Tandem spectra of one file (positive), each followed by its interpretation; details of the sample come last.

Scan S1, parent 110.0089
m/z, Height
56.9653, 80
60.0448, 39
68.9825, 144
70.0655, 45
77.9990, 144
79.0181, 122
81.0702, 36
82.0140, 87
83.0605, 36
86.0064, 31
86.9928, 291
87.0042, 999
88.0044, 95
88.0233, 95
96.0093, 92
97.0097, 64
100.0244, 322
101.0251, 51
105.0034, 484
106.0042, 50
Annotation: Probably not a sample metabolite as such: magnesium adduct ion, MgC3H4NO2+. Confidence 0.94. tR 2.6 min.

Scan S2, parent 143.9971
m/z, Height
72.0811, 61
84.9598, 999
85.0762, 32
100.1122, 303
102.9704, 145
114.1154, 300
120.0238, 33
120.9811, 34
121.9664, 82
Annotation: No confident formula. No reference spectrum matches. tR 2.7 min.

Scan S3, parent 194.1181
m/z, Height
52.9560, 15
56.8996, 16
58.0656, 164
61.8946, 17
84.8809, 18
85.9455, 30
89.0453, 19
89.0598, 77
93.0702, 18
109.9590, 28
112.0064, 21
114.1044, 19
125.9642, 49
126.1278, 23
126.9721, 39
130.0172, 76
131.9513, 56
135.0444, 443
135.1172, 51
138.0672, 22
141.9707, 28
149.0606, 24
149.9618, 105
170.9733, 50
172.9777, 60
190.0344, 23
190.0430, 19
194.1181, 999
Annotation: Losses from the precursor: C3H9N to 135.0444. Tentative composition C11H16NO2+. Confidence 0.66. tR 2.8 min.
Chance of each structure for C11H16NO2 [M]+: 39% (3-carboxyphenyl)methyl-trimethylazanium, C[N+](C)(C)Cc1cccc(C(=O)O)c1 | 5% (4-carboxyphenyl)methyl-trimethylazanium, C[N+](C)(C)Cc1ccc(C(=O)O)cc1 | 56% not listed

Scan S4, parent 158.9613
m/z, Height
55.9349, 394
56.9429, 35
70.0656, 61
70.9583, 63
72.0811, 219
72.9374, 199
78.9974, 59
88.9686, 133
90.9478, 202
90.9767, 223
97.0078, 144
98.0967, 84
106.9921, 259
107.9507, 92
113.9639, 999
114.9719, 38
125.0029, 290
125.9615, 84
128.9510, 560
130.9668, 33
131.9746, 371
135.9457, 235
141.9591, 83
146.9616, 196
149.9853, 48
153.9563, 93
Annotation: Reads as inorganic or metal-containing ion. Confidence 0.80. tR 2.8 min.

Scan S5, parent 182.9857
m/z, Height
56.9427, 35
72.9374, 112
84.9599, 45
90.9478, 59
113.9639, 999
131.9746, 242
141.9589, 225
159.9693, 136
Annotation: Reads as inorganic or metal-containing ion. Confidence 0.80. tR 2.9 min.

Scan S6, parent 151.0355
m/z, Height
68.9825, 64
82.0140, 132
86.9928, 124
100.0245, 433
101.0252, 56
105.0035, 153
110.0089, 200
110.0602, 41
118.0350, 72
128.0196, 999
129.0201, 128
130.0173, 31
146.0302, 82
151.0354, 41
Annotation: Probably not a sample metabolite as such: magnesium adduct ion, MgC5H7N2O2+. Confidence 0.79. tR 2.9 min.

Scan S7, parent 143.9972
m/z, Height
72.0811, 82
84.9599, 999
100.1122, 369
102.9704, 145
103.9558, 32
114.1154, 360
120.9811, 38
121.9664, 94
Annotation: No confident formula. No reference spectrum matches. tR 2.9 min.

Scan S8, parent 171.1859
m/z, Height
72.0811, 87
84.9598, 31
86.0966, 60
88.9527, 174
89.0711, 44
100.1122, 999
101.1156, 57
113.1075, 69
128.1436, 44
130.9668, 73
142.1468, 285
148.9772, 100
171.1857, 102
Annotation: Fragments: 113.1075 C6H13N2+, 100.1122 C6H14N+, 86.0966 C5H12N+, 72.0811 C4H10N+. C10H23N2+; most likely C10H22N2 as [M+H]+. No structure assigned. Confidence 0.89. tR 2.9 min.
Chance of each structure for C10H22N2 [M+H]+: 17% N,N,N',N'-tetraethylethene-1,2-diamine, CCN(C=CN(CC)CC)CC | 83% not listed

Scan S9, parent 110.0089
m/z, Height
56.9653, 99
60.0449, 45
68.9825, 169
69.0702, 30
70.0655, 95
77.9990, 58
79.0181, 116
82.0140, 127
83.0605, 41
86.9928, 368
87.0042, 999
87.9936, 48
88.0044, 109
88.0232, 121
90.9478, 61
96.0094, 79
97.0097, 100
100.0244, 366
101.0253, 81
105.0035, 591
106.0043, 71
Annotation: Probably not a sample metabolite as such: magnesium adduct ion, MgC3H4NO2+. Confidence 0.96. tR 2.9 min.

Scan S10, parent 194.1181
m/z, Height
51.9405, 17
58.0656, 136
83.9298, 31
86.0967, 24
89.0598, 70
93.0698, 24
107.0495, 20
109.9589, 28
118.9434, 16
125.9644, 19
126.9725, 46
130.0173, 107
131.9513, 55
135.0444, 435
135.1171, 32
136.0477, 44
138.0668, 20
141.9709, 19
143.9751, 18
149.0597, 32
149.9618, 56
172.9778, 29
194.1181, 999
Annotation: Losses from the precursor: C3H9N to 135.0444. Fragment formulas: 135.1171 C10H15+, 135.0444 C8H7O2+, 58.0656 C3H8N+. Tentative composition C11H16NO2+. Confidence 0.62. tR 3.0 min.
Chance of each structure: 34% (3-carboxyphenyl)methyl-trimethylazanium, C[N+](C)(C)Cc1cccc(C(=O)O)c1 as [M]+ | 12% (4-carboxyphenyl)methyl-trimethylazanium, C[N+](C)(C)Cc1ccc(C(=O)O)cc1 as [M]+ | 5% 1,3-Benzodioxolylbutanamine, CCC(N)Cc1ccc2c(c1)OCO2 as [M+H]+ | 49% not listed

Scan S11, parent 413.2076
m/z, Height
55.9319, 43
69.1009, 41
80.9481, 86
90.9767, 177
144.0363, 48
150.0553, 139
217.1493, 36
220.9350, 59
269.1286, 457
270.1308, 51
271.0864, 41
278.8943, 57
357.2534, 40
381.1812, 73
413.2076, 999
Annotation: Losses from the precursor: CH4O to 381.1812. Assigned ions: 269.1286 C16H17N2O2+, 150.0553 C8H8NO2+. Tentative composition C23H29N2O5+. Confidence 0.78. tR 3.0 min.

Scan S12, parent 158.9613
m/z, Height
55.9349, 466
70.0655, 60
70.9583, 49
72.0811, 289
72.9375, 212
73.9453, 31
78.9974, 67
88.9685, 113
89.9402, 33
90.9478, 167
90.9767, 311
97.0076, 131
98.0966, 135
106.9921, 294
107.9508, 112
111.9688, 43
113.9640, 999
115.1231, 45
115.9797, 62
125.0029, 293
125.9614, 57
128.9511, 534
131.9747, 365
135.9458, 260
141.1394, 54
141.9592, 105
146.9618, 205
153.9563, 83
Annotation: Reads as inorganic or metal-containing ion. Confidence 0.80. tR 3.0 min.

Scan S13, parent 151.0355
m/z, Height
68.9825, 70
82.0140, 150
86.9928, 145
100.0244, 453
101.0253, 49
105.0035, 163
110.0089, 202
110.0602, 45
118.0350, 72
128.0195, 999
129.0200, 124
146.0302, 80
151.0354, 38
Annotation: Probably not a sample metabolite as such: magnesium adduct ion, MgC5H7N2O2+. Confidence 0.79. tR 3.1 min.

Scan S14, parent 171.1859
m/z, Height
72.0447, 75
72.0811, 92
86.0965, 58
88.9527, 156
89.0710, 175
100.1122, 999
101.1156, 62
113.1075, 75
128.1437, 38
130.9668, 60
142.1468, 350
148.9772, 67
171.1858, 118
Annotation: Peaks explained: 113.1075 C6H13N2+, 100.1122 C6H14N+, 86.0965 C5H12N+, 72.0811 C4H10N+. C10H23N2+; most likely C10H22N2 as [M+H]+. No structure assigned. Confidence 0.89. tR 3.1 min.
Chance of each structure for C10H22N2 [M+H]+: 17% N,N,N',N'-tetraethylethene-1,2-diamine, CCN(C=CN(CC)CC)CC | 83% not listed

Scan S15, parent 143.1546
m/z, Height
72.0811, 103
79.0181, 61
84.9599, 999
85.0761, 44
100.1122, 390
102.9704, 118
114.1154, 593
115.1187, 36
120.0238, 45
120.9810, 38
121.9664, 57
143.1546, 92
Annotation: Peaks explained: 100.1122 C6H14N+, 85.0761 C4H9N2+, 72.0811 C4H10N+. C8H19N2+; most likely C8H18N2 as [M+H]+. No structure assigned. Much of the strong signal is not assigned to this ion. tR 3.1 min.

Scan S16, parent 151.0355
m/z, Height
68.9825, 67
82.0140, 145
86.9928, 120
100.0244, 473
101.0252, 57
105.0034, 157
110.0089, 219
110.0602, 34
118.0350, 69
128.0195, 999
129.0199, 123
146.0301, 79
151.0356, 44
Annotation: Probably not a sample metabolite as such: magnesium adduct ion, MgC5H7N2O2+. Confidence 0.79. tR 3.2 min.

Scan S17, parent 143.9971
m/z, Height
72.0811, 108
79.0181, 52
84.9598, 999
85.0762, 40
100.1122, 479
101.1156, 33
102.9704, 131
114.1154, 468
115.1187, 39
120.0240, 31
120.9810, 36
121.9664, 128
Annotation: By mass alone: 79.0181 C5H3O+. No confident formula. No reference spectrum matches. tR 3.3 min.

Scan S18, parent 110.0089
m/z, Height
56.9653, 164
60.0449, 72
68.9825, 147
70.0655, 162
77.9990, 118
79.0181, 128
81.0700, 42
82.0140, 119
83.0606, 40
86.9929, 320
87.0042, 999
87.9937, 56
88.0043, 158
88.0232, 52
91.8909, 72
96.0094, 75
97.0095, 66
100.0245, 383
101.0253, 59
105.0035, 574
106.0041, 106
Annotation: Probably not a sample metabolite as such: magnesium adduct ion, MgC3H4NO2+. Confidence 0.94. tR 3.3 min.

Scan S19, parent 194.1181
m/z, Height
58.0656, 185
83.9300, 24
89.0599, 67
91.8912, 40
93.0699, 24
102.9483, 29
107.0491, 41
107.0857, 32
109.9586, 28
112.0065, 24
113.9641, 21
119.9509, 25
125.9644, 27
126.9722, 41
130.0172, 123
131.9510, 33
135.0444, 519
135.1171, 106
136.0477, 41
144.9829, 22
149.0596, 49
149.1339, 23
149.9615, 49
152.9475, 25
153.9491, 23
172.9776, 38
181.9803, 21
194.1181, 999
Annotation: Losses from the precursor: C3H9N to 135.0444. Assigned ions: 149.0596 C9H9O2+, 135.1171 C10H15+, 135.0444 C8H7O2+, 58.0656 C3H8N+. Tentative composition C11H16NO2+. Confidence 0.62. tR 3.3 min.
Chance of each structure: 34% (3-carboxyphenyl)methyl-trimethylazanium, C[N+](C)(C)Cc1cccc(C(=O)O)c1 as [M]+ | 12% (4-carboxyphenyl)methyl-trimethylazanium, C[N+](C)(C)Cc1ccc(C(=O)O)cc1 as [M]+ | 5% 1,3-Benzodioxolylbutanamine, CCC(N)Cc1ccc2c(c1)OCO2 as [M+H]+ | 49% not listed

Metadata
Organism or sample type: Homo sapiens
Mass spectrometer: Q Exactive
Material: serum
Title: U19 T1000 Serum Untargeted Metabolomics
